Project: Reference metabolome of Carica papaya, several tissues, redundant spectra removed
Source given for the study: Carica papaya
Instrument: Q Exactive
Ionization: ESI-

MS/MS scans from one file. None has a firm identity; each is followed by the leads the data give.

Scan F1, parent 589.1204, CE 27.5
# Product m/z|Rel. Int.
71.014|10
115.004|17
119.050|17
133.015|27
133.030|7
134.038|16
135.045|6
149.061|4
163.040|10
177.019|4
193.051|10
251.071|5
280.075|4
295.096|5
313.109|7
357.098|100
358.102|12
Formula candidates: C27H25O15- (97% of fragment height). The first would be C27H26O15 as [M-H]-. Assuming C27H25O15-: assigned ions: 357.098 C19H17O7-, 313.109 C18H17O5-, 251.071 C16H11O3-, 193.051 C10H9O4-, 177.019 C9H5O4-, 163.040 C9H7O3-, 149.061 C9H9O2-, 135.045 C8H7O2-, 133.030 C8H5O2-, 133.015 C4H5O5-, 119.050 C8H7O-, 115.004 C4H3O4-, 71.014 C3H3O2-. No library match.

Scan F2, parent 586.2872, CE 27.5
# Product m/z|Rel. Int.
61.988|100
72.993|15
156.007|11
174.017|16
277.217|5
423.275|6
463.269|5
Formula candidates: C28H44NO12- (97% of fragment height). Assuming C28H44NO12-: fragments: 463.269 C26H39O7-, 423.275 C24H39O6-, 277.217 C18H29O2-, 72.993 C2HO3-. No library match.

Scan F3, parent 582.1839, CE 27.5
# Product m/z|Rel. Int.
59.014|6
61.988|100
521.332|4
By mass alone: 59.014 C2H3O2-. Formula candidates: C26H32NO14- (83% of fragment height). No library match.

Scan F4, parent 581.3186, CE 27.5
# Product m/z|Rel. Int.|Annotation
55.019|4|C3H3O-
59.014|100|C2H3O2-
61.988|21|
71.014|32|C3H3O2-
73.030|10|C3H5O2-
83.014|10|C4H3O2-
85.030|15|C4H5O2-
87.009|12|C3H3O3-
89.025|7|C3H5O3-
101.025|16|C4H5O3-
113.025|14|C5H5O3-
115.004|20|C4H3O4-
120.013|5|
133.015|5|C4H5O5-
154.999|22|
157.014|4|C6H5O5-
175.025|43|C6H7O6-
223.134|9|C13H19O3-
267.123|5|C14H19O5-
333.265|11|C18H37O5-
425.145|28|
426.151|4|
477.307|73|C24H45O9-
478.311|13|
495.318|17|C24H47O10- (loss of C3H2O3)
521.332|27|
522.336|5|
537.327|4|C26H49O11- (loss of CO2)
539.341|7|
Ion formula probably C27H49O13-. (p = 0.53)

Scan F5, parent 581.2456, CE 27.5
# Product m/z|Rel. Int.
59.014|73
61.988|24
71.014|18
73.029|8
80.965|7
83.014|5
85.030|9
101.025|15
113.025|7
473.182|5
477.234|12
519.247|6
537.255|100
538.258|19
By mass alone: 113.025 C5H5O3-, 101.025 C4H5O3-, 85.030 C4H5O2-, 73.029 C3H5O2-, 71.014 C3H3O2-, 59.014 C2H3O2-. No formula scored well. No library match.

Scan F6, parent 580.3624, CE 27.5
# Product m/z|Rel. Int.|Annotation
59.014|21|C2H3O2-
61.988|5|
78.959|28|O3P-
152.996|5|C3H6O5P-
196.895|5|
224.069|9|C7H15NO5P-
281.249|100|C18H33O2-
282.252|12|
506.325|71|C25H49NO7P- (loss of C3H6O2)
507.328|12|
Tentatively the lipid LPC 18:1 (C26H52NO7P, [M+CH3COO]-). (p = 0.58)

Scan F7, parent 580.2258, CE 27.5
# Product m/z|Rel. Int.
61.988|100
Formula candidates: C24H38NO15- (94% of fragment height). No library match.

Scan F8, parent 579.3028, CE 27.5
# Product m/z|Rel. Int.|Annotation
55.019|8|C3H3O-
57.035|4|C3H5O-
59.014|100|C2H3O2-
61.988|22|
71.014|42|C3H3O2-
73.030|15|C3H5O2-
83.014|16|C4H3O2-
85.030|16|C4H5O2-
87.009|8|C3H3O3-
89.025|11|C3H5O3-
95.014|4|C5H3O2-
99.009|4|C4H3O3-
101.025|22|C4H5O3-
113.025|21|C5H5O3-
115.004|7|C4H3O4-
119.035|4|C4H7O4-
154.999|56|
161.046|6|C6H9O5-
175.025|7|C6H7O6-
331.249|8|C18H35O5-
357.265|5|C20H37O5-
375.276|4|C20H39O6-
475.291|47|C24H43O9-
476.294|8|
493.302|12|C24H45O10- (loss of C3H2O3)
519.317|50|
520.320|10|
537.327|11|
Ion formula probably C27H47O13-. (p = 0.78)

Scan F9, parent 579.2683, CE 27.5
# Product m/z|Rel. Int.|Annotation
59.014|83|C2H3O2-
71.014|78|C3H3O2-
72.993|4|C2HO3-
73.030|11|C3H5O2-
85.030|13|C4H5O2-
89.025|100|C3H5O3-
101.025|51|C4H5O3-
113.025|13|C5H5O3-
115.004|13|C4H3O4-
119.035|7|C4H7O4-
131.035|33|C5H7O4-
133.015|20|C4H5O5-
134.018|4|
135.019|4|
149.046|89|C5H9O5-
150.033|4|
161.046|8|C6H9O5-
191.056|14|C7H11O6-
293.088|5|C11H17O9-
311.098|14|C11H19O10-
327.123|5|
347.104|5|
519.245|9|C24H39O12- (loss of C2H4O2)
Likely formula C24H40O12 ([M+CH3COO]-, ion C26H43O14-). (p = 0.83)

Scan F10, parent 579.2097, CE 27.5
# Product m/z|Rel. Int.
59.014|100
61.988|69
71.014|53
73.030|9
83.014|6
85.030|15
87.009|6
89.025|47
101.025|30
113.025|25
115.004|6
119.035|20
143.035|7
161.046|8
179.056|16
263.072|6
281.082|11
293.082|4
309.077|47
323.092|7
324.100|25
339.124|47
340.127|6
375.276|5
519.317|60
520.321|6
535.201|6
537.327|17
By mass alone: 115.004 C4H3O4-, 113.025 C5H5O3-, 101.025 C4H5O3-, 89.025 C3H5O3-, 87.009 C3H3O3-, 85.030 C4H5O2-, 83.014 C4H3O2-, 73.030 C3H5O2-, 71.014 C3H3O2-, 59.014 C2H3O2-. No formula scored well. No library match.

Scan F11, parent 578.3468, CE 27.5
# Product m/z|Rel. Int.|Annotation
59.014|23|C2H3O2-
78.959|19|O3P-
80.965|5|
224.069|9|C7H15NO5P-
279.233|100|C18H31O2-
280.236|13|
504.309|75|C25H47NO7P- (loss of C3H6O2)
505.313|13|
Tentatively the lipid LPC 18:2 (C26H50NO7P, [M+CH3COO]-). (p = 0.50)

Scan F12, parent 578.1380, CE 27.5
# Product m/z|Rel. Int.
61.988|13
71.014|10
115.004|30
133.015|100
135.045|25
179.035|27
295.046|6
By mass alone: 115.004 C4H3O4-, 71.014 C3H3O2-. No formula scored well. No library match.

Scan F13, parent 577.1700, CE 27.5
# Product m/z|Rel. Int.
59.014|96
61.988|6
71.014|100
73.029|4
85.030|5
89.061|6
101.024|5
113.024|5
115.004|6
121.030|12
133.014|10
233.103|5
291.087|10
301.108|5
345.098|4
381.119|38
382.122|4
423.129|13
Formula candidates: C31H29O11- (96% of fragment height); C26H29N2O13- (100% of fragment height). The first would be C31H30O11 as [M-H]-. Assuming C31H29O11-: main product ions: 423.129 C20H23O10-, 381.119 C18H21O9-, 345.098 C18H17O7-, 301.108 C17H17O5-, 291.087 C15H15O6-, 233.103 C10H17O6-, 133.014 C4H5O5-, 121.030 C7H5O2-, 115.004 C4H3O4-, 113.024 C5H5O3-, 101.024 C4H5O3-, 89.061 C4H9O2-, 85.030 C4H5O2-, 73.029 C3H5O2-, 71.014 C3H3O2-, 59.014 C2H3O2-. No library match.

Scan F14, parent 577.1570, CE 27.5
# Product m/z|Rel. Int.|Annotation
59.014|13|C2H3O2-
71.014|5|C3H3O2-
133.015|4|C4H5O5-
154.999|8|
227.035|44|C13H7O4-
255.030|71|
256.035|10|
284.033|100|C15H8O6-•
285.038|14|
517.302|6|
577.157|65|C27H29O14- (precursor)
[M-H]- of C27H30O14; a weak lead is CC1OC(OC2C(Oc3c(-c4ccc(O)cc4)oc4cc(O)cc(O)c4c3=O)OC(C)C(O)C2O)C(O)C(O)C1O or something close to it. Class: Flavonoids. (p = 0.52).
Candidates for C27H30O14 [M-H]-, with the chance of each: CC1OC(OC2C(Oc3c(-c4ccc(O)cc4)oc4cc(O)cc(O)c4c3=O)OC(C)C(O)C2O)C(O)C(O)C1O, p=0.18 | other, p=0.82

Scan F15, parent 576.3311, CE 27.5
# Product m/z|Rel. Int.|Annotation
59.014|31|C2H3O2-
78.959|29|O3P-
152.996|4|C3H6O5P-
168.043|4|C4H11NO4P-
224.069|12|C7H15NO5P-
277.217|100|C18H29O2-
278.221|12|
502.294|87|C25H45NO7P- (loss of C3H6O2)
503.297|17|
Likely formula C26H48NO7P ([M+CH3COO]-, ion C28H51NO9P-). (p = 0.85)
